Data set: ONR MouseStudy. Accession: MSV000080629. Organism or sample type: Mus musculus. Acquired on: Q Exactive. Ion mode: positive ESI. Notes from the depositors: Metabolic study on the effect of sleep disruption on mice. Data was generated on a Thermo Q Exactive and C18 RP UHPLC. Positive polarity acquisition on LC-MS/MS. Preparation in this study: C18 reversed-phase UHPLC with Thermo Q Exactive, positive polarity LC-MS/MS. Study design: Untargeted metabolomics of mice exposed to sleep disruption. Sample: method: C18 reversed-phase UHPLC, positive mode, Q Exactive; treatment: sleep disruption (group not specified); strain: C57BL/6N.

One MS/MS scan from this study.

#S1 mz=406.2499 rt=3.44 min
top (60-100%) at m/z 131.0492 [C9H7O+],188.1070 [C12H14NO+].
high (25-60%) at m/z 72.0811 [C4H10N+],187.1230 [C12H15N2+],406.2495 [C25H32N3O2+ precursor].
mid (5-25%) at m/z 81.0700 [C6H9+],95.0855 [C7H11+],107.0856 [C8H11+],121.1013 [C9H13+],132.0525,159.1174 [C12H15+],189.1106,202.1225 [C13H16NO+],258.1959 [C16H24N3+],351.2318 [C24H31O2+],353.2477 [C22H31N3O+•],369.2425,371.2581.
Best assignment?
Tentatively Maytenine, O=C(C=Cc1ccccc1)NCCCCNCCCNC(=O)C=Cc1ccccc1 or a related isomer (C25H31N3O2, [M+H]+). Confidence 0.50.
Possible structures for C25H31N3O2 [M+H]+ (probability): Maytenine, O=C(C=Cc1ccccc1)NCCCCNCCCNC(=O)C=Cc1ccccc1: 0.40 | O=C1CC(c2ccccc2)NCCCN(C(=O)C=Cc2ccccc2)CCCCN1: 0.10 | Celacinnine, O=C(C=Cc1ccccc1)N1CCCCNC(c2ccccc2)CC(O)=NCCC1: 0.04 | other: 0.46
